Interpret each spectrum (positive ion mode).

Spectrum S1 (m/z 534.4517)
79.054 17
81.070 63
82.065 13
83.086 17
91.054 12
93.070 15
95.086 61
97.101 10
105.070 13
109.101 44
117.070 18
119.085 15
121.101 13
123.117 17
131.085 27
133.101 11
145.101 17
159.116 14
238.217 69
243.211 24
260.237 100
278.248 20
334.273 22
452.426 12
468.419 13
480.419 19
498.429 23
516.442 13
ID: Tentatively the lipid Cer 33:4;O3 (C33H59NO4, [M+H]+). (p = 0.80). RT = 12.3 min.
Assigned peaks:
79.054 = C6H7+
81.070 = C6H9+
82.065 = C5H8N+
83.086 = C6H11+
91.054 = C7H7+
93.070 = C7H9+
95.086 = C7H11+
97.101 = C7H13+
105.070 = C8H9+
109.101 = C8H13+
117.070 = C9H9+
119.085 = C9H11+
121.101 = C9H13+
123.117 = C9H15+
131.085 = C10H11+
159.116 = C12H15+
238.217 = C15H28NO+
243.211 = C18H27+
260.237 = C18H30N+
278.248 = C18H32NO+
334.273 = C21H36NO2+
452.426 = C32H54N+
468.419 = C32H54NO+
480.419 = C33H54NO+
516.442 = C33H58NO3+

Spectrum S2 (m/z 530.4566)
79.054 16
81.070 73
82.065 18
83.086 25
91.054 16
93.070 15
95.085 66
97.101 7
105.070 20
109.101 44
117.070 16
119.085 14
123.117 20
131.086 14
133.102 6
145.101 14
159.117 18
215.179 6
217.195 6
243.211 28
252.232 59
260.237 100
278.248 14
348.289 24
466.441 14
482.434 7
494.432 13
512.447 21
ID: Likely formula C34H59NO3 ([M+H]+, ion C34H60NO3+). (p = 0.81). RT = 12.8 min.
Assigned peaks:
79.054 = C6H7+
81.070 = C6H9+
82.065 = C5H8N+
83.086 = C6H11+
91.054 = C7H7+
93.070 = C7H9+
95.085 = C7H11+
97.101 = C7H13+
105.070 = C8H9+
109.101 = C8H13+
117.070 = C9H9+
119.085 = C9H11+
123.117 = C9H15+
131.086 = C10H11+
159.117 = C12H15+
215.179 = C16H23+
217.195 = C16H25+
243.211 = C18H27+
252.232 = C16H30NO+
260.237 = C18H30N+
278.248 = C18H32NO+
348.289 = C22H38NO2+
466.441 = C33H56N+
512.447 = C34H58NO2+

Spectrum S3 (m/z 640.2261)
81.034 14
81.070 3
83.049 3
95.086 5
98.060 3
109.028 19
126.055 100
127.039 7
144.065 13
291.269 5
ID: Small ions: 144.065 C6H10NO3+, 127.039 C6H7O3+, 126.055 C6H8NO2+, 109.028 C6H5O2+, 81.034 C5H5O+. RT = 11.8 min

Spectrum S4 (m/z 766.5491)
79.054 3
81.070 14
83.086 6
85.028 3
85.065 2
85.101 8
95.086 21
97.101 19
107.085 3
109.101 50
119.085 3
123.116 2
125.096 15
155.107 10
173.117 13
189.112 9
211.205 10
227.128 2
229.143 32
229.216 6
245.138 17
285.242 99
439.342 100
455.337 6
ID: Small ions: 173.117 C9H17O3+, 155.107 C9H15O2+, 125.096 C8H13O+, 109.101 C8H13+, 97.101 C7H13+, 95.086 C7H11+, 85.101 C6H13+, 83.086 C6H11+, 81.070 C6H9+. RT = 12.1 min

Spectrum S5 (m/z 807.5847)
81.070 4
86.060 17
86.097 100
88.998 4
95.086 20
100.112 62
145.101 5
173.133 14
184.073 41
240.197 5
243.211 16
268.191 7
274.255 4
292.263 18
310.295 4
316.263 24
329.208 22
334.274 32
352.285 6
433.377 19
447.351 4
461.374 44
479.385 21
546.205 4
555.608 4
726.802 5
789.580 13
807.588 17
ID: Small ions: 173.133 C13H17+, 100.112 C6H14N+, 95.086 C7H11+, 86.097 C5H12N+, 86.060 C4H8NO+. RT = 11.1 min

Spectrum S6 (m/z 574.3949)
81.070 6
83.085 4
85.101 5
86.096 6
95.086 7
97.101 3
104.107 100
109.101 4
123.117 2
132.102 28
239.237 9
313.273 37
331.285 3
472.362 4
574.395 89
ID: Tentative formulas, best first: C30H56NO9+ (score 0.86, explains 100%). If C30H56NO9+: main product ions: 472.362 C26H50NO6+, 313.273 C19H37O3+, 239.237 C16H31O+, 132.102 C6H14NO2+, 109.101 C8H13+, 104.107 C5H14NO+, 95.086 C7H11+, 86.096 C5H12N+, 85.101 C6H13+, 81.070 C6H9+. RT = 10.5 min

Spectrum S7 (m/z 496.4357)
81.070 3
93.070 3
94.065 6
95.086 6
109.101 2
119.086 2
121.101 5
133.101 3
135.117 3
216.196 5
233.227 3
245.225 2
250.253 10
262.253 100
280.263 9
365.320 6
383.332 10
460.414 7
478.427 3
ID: Likely formula C30H57NO4 ([M+H]+, ion C30H58NO4+). Class: Fatty Acyls. (p = 0.98). RT = 12.1 min.
Assigned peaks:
94.065 = C6H8N+
95.086 = C7H11+
121.101 = C9H13+
216.196 = C12H26NO2+
250.253 = C17H32N+
262.253 = C18H32N+
280.263 = C18H34NO+
365.320 = C27H41+
460.414 = C30H54NO2+

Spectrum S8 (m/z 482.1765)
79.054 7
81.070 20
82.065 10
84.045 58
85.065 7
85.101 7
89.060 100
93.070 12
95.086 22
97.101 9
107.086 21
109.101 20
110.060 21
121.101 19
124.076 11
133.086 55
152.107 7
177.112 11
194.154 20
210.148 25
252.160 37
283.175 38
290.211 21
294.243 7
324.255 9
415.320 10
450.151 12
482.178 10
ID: Tentative formulas, best first: C21H28N3O10+ (score 0.20, explains 91%). Mass differences fit CH4O to 450.151. Small ions: 152.107 C9H14NO+, 124.076 C7H10NO+, 121.101 C9H13+, 110.060 C6H8NO+, 109.101 C8H13+, 107.086 C8H11+, 97.101 C7H13+, 95.086 C7H11+, 93.070 C7H9+, 89.060 C4H9O2+, 85.101 C6H13+, 85.065 C5H9O+, 84.045 C4H6NO+, 82.065 C5H8N+, 81.070 C6H9+, 79.054 C6H7+. Often a marker: 89.060 (polyethylene glycol unit), 84.045 (glutamate or glutamine fragment); isomers are possible. RT = 11.1 min

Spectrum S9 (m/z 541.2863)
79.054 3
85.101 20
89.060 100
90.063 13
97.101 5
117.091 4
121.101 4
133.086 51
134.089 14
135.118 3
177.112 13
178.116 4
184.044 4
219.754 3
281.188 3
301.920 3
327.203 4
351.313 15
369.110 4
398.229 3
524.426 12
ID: Small ions: 89.060 C4H9O2+, 85.101 C6H13+. Often a marker: 89.060 (polyethylene glycol unit); isomers are possible. RT = 11.3 min

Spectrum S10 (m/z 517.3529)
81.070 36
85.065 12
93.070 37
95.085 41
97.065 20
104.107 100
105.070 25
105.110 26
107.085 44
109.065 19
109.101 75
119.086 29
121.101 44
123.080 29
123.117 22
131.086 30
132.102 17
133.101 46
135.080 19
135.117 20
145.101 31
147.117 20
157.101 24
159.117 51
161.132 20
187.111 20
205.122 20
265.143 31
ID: Ion formula C31H49O6+; adduct and structure open. (p = 0.97). RT = 10.6 min.
Assigned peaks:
81.070 = C6H9+
85.065 = C5H9O+
93.070 = C7H9+
95.085 = C7H11+
97.065 = C6H9O+
105.070 = C8H9+
107.085 = C8H11+
109.065 = C7H9O+
109.101 = C8H13+
119.086 = C9H11+
121.101 = C9H13+
123.080 = C8H11O+
123.117 = C9H15+
131.086 = C10H11+
135.080 = C9H11O+
135.117 = C10H15+
147.117 = C11H15+
157.101 = C12H13+
159.117 = C12H15+
161.132 = C12H17+
187.111 = C13H15O+
205.122 = C13H17O2+
265.143 = C15H21O4+

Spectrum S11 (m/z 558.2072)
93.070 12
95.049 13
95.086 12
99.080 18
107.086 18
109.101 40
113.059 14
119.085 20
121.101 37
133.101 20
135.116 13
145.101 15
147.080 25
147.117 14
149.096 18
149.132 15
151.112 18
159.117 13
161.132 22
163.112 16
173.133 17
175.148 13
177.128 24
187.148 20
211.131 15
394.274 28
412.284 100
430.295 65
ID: Small ions: 173.133 C13H17+, 163.112 C11H15O+, 161.132 C12H17+, 159.117 C12H15+, 151.112 C10H15O+, 149.132 C11H17+, 149.096 C10H13O+, 147.117 C11H15+, 135.116 C10H15+, 121.101 C9H13+, 119.085 C9H11+, 113.059 C6H9O2+, 109.101 C8H13+, 107.086 C8H11+, 99.080 C6H11O+, 95.086 C7H11+, 95.049 C6H7O+, 93.070 C7H9+. RT = 11.5 min

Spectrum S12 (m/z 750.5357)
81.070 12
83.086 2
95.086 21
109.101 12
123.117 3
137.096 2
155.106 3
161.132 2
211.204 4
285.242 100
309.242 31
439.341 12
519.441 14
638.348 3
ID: Small ions: 109.101 C8H13+, 95.086 C7H11+, 81.070 C6H9+. RT = 11.5 min

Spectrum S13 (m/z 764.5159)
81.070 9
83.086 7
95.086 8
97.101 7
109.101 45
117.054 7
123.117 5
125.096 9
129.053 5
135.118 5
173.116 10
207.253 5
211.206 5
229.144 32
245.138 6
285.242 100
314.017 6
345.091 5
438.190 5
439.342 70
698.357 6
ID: Small ions: 125.096 C8H13O+, 123.117 C9H15+, 117.054 C5H9O3+, 109.101 C8H13+, 97.101 C7H13+, 95.086 C7H11+, 83.086 C6H11+, 81.070 C6H9+. RT = 11.7 min

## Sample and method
Source given for the study: environmental samples
Acquired on: Q Exactive
Preparation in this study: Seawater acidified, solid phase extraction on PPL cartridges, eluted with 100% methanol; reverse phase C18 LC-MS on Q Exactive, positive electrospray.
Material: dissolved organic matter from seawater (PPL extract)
Extract: solid phase extraction (PPL), methanol
Method: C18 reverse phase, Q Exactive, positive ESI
Title: Lab ETNP 2017 and 2018
